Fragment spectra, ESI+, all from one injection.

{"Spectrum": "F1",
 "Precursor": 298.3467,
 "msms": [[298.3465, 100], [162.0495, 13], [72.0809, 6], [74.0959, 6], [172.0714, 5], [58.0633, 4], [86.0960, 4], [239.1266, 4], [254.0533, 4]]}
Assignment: Composition C20H44N+; not identified further. Eluted at 25.8 min.

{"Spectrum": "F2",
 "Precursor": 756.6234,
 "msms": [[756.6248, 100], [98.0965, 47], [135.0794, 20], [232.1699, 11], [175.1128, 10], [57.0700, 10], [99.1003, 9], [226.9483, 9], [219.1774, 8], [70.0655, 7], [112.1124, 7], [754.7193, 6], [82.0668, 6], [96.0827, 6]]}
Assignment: Low-mass fragments fit 112.1124 C7H14N+, 98.0965 C6H12N+, 70.0655 C4H8N+, 57.0700 C4H9+. Eluted at 25.8 min.

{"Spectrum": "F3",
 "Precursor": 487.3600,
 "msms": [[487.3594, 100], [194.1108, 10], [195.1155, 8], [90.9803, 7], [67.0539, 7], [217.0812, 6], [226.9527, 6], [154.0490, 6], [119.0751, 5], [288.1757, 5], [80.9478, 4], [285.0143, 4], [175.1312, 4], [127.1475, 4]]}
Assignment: Low-mass fragments fit 127.1475 C9H19+, 67.0539 C5H7+. Eluted at 25.8 min.

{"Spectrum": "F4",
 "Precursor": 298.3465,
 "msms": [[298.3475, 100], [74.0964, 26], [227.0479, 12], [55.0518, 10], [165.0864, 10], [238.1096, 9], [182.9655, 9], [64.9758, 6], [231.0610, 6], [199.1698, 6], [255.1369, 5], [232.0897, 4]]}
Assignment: Composition C20H44N+; not identified further. Eluted at 25.8 min.

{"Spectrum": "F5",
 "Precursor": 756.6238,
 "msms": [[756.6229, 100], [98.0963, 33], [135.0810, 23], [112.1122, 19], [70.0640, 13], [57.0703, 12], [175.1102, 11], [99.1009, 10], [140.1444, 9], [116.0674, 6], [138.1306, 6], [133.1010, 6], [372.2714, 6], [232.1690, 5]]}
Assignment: Low-mass fragments fit 140.1444 C9H18N+, 135.0810 C9H11O+, 133.1010 C10H13+, 112.1122 C7H14N+, 98.0963 C6H12N+, 57.0703 C4H9+. Eluted at 25.8 min.

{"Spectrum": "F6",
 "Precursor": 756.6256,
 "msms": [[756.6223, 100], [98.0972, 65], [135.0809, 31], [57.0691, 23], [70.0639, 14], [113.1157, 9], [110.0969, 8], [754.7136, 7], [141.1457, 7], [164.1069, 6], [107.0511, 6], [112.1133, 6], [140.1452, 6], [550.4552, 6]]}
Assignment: Low-mass fragments fit 135.0809 C9H11O+, 110.0969 C7H12N+, 98.0972 C6H12N+, 57.0691 C4H9+. Ranked ion formulas (unconfirmed): C44H87NO6P+, score 0.43. Eluted at 25.8 min.

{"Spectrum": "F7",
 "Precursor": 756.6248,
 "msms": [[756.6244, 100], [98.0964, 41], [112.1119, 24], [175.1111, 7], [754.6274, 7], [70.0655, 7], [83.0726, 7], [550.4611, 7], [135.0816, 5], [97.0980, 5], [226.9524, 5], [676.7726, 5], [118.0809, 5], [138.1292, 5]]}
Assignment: Low-mass fragments fit 112.1119 C7H14N+, 98.0964 C6H12N+, 70.0655 C4H8N+. Commonly read as 70.0655 (proline immonium), though other structures fit. Eluted at 25.9 min.

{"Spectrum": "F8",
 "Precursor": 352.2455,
 "msms": [[81.0180, 100, "CH5O4+"], [194.1148, 39, "C9H17NNaO2+ (loss of C9H18O2)"], [94.0257, 31, "C3H5NNaO+"], [80.9471, 14], [122.0576, 13, "C5H9NNaO+"], [150.0925, 12], [90.9765, 10], [165.1107, 10], [211.1162, 10], [82.0219, 10], [108.0431, 9], [210.1059, 8], [111.0810, 7, "C7H11O+"], [195.1206, 7]]}
Assignment: Ion formula probably C18H35NNaO4+. This scan alone may not settle the call. Eluted at 25.9 min.
Possible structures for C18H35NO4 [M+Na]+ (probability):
- CCCCCCCCC1OOC(CCCCCCCC(N)=O)O1 (in silico): 0.10
- none of these: 0.90

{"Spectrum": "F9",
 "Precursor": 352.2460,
 "msms": [[81.0179, 100, "CH5O4+"], [194.1156, 43, "C9H17NNaO2+ (loss of C9H18O2)"], [94.0260, 27, "C3H5NNaO+"], [165.1134, 15], [150.0899, 10, "C7H13NNaO+"], [90.9770, 9], [181.0795, 8], [195.1183, 8], [108.0425, 7, "C4H7NNaO+"], [122.0576, 7, "C5H9NNaO+"], [80.9469, 6], [193.0991, 6], [123.0641, 6], [223.0912, 5]]}
Assignment: Likely formula C18H35NO4 ([M+Na]+, ion C18H35NNaO4+). Eluted at 25.9 min.
Possible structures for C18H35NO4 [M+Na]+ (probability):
- CCCCCCCCC1OOC(CCCCCCCC(N)=O)O1 (in silico): 0.19
- none of these: 0.81

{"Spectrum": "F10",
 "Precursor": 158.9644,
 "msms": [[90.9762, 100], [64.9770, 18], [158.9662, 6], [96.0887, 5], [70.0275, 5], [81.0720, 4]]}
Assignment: Reads as inorganic or metal-containing ion. Eluted at 25.9 min.

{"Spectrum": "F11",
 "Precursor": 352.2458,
 "msms": [[81.0178, 100, "CH5O4+"], [194.1158, 64, "C9H17NNaO2+ (loss of C9H18O2)"], [94.0269, 20, "C3H5NNaO+"], [123.0423, 17, "C5H8NaO2+"], [210.1143, 17], [150.0909, 16, "C9H12NO+"], [90.9770, 16], [111.0803, 12, "C7H11O+"], [136.0717, 12], [108.0394, 11], [151.0959, 10, "C6H15O4+"], [108.0553, 9], [62.9813, 9], [165.1150, 8]]}
Assignment: Likely formula C18H35NO4 ([M+Na]+, ion C18H35NNaO4+). Eluted at 25.9 min.
Possible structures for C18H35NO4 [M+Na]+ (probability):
- CCCCCCCCC1OOC(CCCCCCCC(N)=O)O1 (in silico): 0.19
- none of these: 0.81

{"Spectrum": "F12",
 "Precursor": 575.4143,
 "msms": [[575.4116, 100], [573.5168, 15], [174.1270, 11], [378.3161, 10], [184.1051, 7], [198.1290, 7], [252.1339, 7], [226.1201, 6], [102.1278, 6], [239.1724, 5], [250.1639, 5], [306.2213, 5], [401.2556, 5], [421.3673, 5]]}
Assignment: Low-mass fragments fit 102.1278 C6H16N+. Eluted at 25.9 min.

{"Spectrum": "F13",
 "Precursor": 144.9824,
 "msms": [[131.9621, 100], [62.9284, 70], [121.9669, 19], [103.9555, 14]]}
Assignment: Reads as inorganic or metal-containing ion. Eluted at 25.9 min.

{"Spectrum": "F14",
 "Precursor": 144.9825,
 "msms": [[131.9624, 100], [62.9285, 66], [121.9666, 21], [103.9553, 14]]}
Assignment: Reads as inorganic or metal-containing ion. Eluted at 25.9 min.

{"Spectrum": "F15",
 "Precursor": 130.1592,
 "msms": [[88.1116, 100, "C5H14N+ (loss of C3H6)"], [130.1594, 75, "C8H20N+ (precursor)"], [46.0642, 15, "C2H8N+ (loss of C6H12)"], [83.0601, 13], [59.0607, 12], [89.1135, 9], [57.0700, 7, "C4H9+ (loss of C4H11N)"], [60.0448, 7], [87.0543, 6], [74.0962, 5, "C4H12N+ (loss of C4H8)"]]}
Assignment: Composition C8H20N+; not identified further. This scan alone may not settle the call. Eluted at 25.9 min.

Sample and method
Organism or sample type: Pseudomonas aeruginosa
Mass spectrometer: timsTOF Pro
Preparation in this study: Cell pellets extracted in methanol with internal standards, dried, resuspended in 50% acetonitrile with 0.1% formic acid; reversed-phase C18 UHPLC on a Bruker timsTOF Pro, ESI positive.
Sample metadata: time: grown to OD600 about 2; strain: isolate MHH17767; material: bacterial cell pellet; method: reversed-phase C18 LC-MS, ESI positive, timsTOF Pro; extract: methanol; medium: LB medium
Study: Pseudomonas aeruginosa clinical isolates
Keywords: Pseudomonas aeruginosa
